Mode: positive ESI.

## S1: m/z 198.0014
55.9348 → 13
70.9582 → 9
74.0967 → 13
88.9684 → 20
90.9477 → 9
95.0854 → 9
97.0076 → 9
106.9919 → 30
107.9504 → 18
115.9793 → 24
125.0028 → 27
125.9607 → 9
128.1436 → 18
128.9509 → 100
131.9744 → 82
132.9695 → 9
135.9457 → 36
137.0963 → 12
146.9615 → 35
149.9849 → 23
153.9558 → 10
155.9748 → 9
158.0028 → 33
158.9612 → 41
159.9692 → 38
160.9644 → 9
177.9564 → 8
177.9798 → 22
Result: Likely inorganic or metal-containing ion. Retention 2.9 min.

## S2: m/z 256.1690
89.0597 → 11
91.8889 → 4
95.0490 → 3
97.0648 → 3
109.1012 → 4
113.0598 → 7
123.0807 → 4 (C8H11O+)
133.0862 → 5
137.0963 → 5 (C9H13O+)
167.0856 → 100 (C13H11+ (C4H11NO lost))
168.0889 → 13
179.1068 → 4
218.1085 → 3
232.9277 → 4
239.1280 → 4
239.1487 → 7
241.1438 → 4
Result: Best ion formula, uncertain: C17H22NO+. This scan alone may not settle the call. Retention 3.5 min.

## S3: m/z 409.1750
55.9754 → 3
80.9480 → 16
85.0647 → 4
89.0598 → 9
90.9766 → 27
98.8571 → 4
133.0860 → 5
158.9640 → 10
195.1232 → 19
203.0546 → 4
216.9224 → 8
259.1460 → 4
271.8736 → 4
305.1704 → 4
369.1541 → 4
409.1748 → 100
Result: By mass alone: 133.0860 C6H13O3+, 89.0598 C4H9O2+, 85.0647 C5H9O+. Often a marker: 133.0860 (polyethylene glycol unit), 89.0598 (polyethylene glycol unit); isomers are possible. Retention 4.7 min.

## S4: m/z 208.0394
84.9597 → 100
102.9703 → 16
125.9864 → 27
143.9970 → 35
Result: Probably not a sample metabolite as such: calcium adduct ion, CaC7H10N3O2+. Retention 4.9 min.

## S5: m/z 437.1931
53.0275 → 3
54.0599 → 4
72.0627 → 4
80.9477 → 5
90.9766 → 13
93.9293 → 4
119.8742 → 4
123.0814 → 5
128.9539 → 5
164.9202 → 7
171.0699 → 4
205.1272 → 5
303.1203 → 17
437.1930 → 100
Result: Best ion formula, uncertain: C24H30NaO6+. Retention 5.3 min.

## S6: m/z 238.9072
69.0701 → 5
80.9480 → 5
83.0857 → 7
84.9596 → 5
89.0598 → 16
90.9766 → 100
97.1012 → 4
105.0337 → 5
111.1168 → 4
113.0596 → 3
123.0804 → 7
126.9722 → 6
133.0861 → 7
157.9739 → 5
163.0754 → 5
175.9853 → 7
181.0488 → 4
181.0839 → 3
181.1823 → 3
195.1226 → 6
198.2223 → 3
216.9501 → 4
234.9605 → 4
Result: Likely inorganic or metal-containing ion. This scan alone may not settle the call. Retention 8.4 min.
